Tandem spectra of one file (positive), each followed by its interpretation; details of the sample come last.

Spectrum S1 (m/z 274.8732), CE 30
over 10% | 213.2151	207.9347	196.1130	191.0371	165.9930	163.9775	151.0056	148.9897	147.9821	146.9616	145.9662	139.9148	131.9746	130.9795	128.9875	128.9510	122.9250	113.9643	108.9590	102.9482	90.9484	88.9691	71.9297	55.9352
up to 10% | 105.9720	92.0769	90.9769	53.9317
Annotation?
Likely inorganic or metal-containing ion. The spectrum may be mixed. It comes off at 31.6 min.

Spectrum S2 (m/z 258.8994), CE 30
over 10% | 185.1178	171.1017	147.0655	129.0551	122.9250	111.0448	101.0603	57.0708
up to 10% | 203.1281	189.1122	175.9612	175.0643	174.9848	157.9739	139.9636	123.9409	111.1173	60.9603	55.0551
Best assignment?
No formula scored well. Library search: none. The spectrum may be mixed. It comes off at 31.2 min.

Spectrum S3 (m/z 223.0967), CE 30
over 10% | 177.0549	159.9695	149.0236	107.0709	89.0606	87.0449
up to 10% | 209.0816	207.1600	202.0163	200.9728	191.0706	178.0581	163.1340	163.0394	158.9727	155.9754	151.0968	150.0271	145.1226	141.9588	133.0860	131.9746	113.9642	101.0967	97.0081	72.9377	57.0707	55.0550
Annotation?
Likely Diethyl phthalate, CCOC(=O)c1ccccc1C(=O)OCC (C12H14O4, [M+H]+). It comes off at 31.9 min.
Peak assignments: 57.0707 C4H9+ loss of C8H6O4; 87.0449 C4H7O2+ loss of C8H8O2; 89.0606 C4H9O2+ loss of C8H6O2; 107.0709 C4H11O3+ loss of C8H4O; 149.0236 C8H5O3+ loss of C4H10O; 163.0394 C9H7O3+ loss of C3H8O; 177.0549 C10H9O3+ loss of C2H6O; 209.0816 C11H13O4+ loss of CH2
Possible structures for C12H14O4 [M+H]+ (probability): Diethyl phthalate, CCOC(=O)c1ccccc1C(=O)OCC 0.85; not listed 0.15

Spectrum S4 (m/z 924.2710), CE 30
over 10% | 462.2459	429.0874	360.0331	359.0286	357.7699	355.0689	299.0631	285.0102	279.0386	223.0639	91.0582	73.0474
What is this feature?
Likely siloxane background ion. It comes off at 31.6 min.

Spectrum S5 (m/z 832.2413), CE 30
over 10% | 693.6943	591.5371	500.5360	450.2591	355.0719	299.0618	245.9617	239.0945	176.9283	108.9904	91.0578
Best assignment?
Likely siloxane background ion. A better scan would help confirm this. It comes off at 32.2 min.

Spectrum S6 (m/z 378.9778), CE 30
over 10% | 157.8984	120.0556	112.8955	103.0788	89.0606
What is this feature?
Likely inorganic or metal-containing ion. A better scan would help confirm this. It comes off at 31.9 min.

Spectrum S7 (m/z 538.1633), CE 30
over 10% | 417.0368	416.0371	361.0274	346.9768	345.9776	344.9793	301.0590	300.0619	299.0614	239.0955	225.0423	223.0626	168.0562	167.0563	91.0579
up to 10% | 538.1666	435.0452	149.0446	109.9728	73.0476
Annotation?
No formula scored well. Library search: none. It comes off at 31.9 min.

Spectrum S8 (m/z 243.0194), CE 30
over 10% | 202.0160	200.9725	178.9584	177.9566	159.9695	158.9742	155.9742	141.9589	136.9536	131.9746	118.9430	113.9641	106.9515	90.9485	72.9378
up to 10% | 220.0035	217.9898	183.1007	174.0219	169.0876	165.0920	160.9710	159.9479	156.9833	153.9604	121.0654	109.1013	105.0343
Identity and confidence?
Likely inorganic or metal-containing ion. The spectrum may be mixed. It comes off at 31.7 min.

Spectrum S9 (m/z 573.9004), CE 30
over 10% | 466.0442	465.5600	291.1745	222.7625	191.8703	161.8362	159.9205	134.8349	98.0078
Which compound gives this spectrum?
Likely inorganic or metal-containing ion. It comes off at 32.1 min.

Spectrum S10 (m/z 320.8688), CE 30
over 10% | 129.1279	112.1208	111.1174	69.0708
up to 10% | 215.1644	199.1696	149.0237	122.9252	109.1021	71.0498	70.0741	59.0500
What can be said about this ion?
No formula scored well. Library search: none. The spectrum may be mixed. It comes off at 32.0 min.

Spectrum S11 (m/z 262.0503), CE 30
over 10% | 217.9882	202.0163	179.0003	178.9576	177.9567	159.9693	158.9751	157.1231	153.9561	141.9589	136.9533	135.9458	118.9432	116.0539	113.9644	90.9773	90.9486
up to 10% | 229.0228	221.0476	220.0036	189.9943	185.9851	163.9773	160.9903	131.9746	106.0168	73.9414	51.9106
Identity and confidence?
Likely inorganic or metal-containing ion. It comes off at 31.9 min.

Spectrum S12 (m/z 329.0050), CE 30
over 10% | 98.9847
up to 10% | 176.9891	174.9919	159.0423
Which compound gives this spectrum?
Candidate ion formulas, none certain: C12H10O9P+ (44% of fragment height). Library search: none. It comes off at 31.9 min.

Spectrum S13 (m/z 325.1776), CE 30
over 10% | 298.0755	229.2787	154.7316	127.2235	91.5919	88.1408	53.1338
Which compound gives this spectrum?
The ion is C16H30KO4+. Another ion of the same compound would help confirm this. Some main peaks are unassigned, so the spectrum may be mixed. It comes off at 31.7 min.

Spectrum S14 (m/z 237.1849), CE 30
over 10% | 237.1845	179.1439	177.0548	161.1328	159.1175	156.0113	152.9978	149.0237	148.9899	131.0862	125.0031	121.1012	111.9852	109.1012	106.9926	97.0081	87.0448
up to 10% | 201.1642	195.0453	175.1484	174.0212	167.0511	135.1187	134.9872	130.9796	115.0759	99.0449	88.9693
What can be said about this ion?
C15H25O2+; most likely C15H24O2 as [M+H]+. No structure assigned. Some main peaks are unassigned, so the spectrum may be mixed. It comes off at 32.3 min.

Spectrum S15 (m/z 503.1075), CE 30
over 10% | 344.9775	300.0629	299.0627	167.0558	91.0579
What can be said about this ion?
Likely siloxane background ion. It comes off at 32.2 min.

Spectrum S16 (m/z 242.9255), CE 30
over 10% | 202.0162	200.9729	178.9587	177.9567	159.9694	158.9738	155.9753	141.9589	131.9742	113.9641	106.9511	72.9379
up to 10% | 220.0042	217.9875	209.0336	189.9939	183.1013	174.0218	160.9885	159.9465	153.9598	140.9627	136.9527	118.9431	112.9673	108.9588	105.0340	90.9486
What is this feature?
Likely inorganic or metal-containing ion. The spectrum may be mixed. It comes off at 31.2 min.

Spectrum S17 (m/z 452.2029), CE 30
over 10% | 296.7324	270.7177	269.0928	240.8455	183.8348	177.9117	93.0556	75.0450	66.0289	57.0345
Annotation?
C21H30N3O8+; most likely C21H26N2O8 as [M+NH4]+. No structure assigned. A better scan would help confirm this. It comes off at 31.5 min.
Peak assignments: 57.0345 C3H5O+; 75.0450 C3H7O2+; 93.0556 C3H9O3+
Possible structures for C21H26N2O8 [M+NH4]+ (probability): O=C(Nc1ccc(Cc2ccc(NC(=O)OCC(O)CO)cc2)cc1)OCC(O)CO (in silico) 0.17; O=C(Nc1ccc(Cc2ccc(NC(=O)OC(CO)CO)cc2)cc1)OC(CO)CO 0.05; not listed 0.78

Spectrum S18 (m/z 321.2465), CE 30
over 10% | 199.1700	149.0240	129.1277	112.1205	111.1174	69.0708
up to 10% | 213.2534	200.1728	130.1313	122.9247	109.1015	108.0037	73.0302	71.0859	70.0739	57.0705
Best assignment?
C16H34NO5+; most likely C16H30O5 as [M+NH4]+. No structure assigned. The selected precursor is its M+1 isotope peak. The spectrum may be mixed. It comes off at 31.6 min.

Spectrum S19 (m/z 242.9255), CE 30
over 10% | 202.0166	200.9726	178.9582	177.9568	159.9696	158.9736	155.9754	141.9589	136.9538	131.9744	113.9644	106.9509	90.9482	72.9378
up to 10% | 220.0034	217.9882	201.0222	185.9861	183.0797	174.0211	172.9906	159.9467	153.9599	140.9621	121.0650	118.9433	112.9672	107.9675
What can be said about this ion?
Likely inorganic or metal-containing ion. The spectrum may be mixed. It comes off at 32.0 min.

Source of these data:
Organism listed for the study: Reticulitermes speratus
Mass spectrometer: Q Exactive
Sample: isolate: KF_MT548; organism: Reticulitermes speratus; tissue: King food
Accession: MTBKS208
